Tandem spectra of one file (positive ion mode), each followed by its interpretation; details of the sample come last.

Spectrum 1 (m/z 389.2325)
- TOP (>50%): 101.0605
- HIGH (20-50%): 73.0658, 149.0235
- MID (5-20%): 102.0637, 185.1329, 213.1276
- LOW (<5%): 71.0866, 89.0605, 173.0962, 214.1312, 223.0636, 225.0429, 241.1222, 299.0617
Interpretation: Assigned ions: 149.0235 C8H5O3+, 101.0605 C5H9O2+, 73.0658 C4H9O+. Ion C23H33O5+, likely [M+H]+ of C23H32O5; structure open. tR 14.6 min.

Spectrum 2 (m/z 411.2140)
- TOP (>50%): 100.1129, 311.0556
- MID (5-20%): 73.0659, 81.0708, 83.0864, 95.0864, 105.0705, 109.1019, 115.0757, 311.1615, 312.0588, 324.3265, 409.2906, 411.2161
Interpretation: Tentative composition C23H32NaO5+. This ion alone may not settle the call. Some main peaks are unassigned, so the spectrum may be mixed. tR 14.6 min.

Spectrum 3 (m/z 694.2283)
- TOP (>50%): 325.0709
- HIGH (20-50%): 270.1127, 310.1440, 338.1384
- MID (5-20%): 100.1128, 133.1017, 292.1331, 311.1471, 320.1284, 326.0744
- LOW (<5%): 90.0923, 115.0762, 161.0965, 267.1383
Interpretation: By mass alone: 133.1017 C10H13+, 100.1128 C6H14N+. tR 14.7 min.

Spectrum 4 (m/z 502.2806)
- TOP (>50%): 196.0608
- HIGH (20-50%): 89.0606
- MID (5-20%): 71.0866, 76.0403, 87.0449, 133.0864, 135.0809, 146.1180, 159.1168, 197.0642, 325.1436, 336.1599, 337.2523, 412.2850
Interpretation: Tentative composition C28H40NO7+. The call may need more than this one scan. tR 14.4 min.

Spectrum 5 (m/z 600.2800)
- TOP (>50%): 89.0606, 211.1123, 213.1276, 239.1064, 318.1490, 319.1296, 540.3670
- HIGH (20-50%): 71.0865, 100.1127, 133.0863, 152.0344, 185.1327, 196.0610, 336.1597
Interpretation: Tentative composition C32H42NO10+. tR 14.6 min.

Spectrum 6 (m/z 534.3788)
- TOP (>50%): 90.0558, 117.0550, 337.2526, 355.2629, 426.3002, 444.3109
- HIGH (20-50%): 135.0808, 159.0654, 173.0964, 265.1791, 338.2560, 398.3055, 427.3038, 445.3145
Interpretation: By mass alone: 135.0808 C9H11O+, 117.0550 C5H9O3+, 90.0558 C3H8NO2+. tR 14.6 min.

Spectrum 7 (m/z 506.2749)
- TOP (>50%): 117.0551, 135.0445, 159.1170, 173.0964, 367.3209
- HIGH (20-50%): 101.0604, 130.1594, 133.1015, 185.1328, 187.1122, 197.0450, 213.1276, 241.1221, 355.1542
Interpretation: Peaks explained: 173.0964 C12H13O+, 117.0551 C5H9O3+. Tentative composition C27H40NO8+. tR 14.5 min.

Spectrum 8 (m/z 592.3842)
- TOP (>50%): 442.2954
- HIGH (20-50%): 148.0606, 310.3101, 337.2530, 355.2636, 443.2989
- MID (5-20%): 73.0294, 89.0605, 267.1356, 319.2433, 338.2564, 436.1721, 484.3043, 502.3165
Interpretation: Assigned ions: 442.2954 C27H40NO4+, 148.0606 C5H10NO4+. Ion C33H54NO8+, likely [M+H]+ of C33H53NO8; structure open. tR 14.5 min.

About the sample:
Organism or sample type: Fusarium fujikuroi
MS platform: Q Exactive
Study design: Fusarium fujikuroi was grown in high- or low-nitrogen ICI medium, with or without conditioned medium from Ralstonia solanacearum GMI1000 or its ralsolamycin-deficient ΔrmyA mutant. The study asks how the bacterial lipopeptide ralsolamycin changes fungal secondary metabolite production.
Sample metadata: medium: low-nitrogen ICI medium (6 mM NH4NO3); treatment: conditioned medium of R. solanacearum ΔrmyA mutant (no ralsolamycin); material: culture extract
Dataset: Fusarium
Keywords: Co-Culture 10% ICI 100% ICI
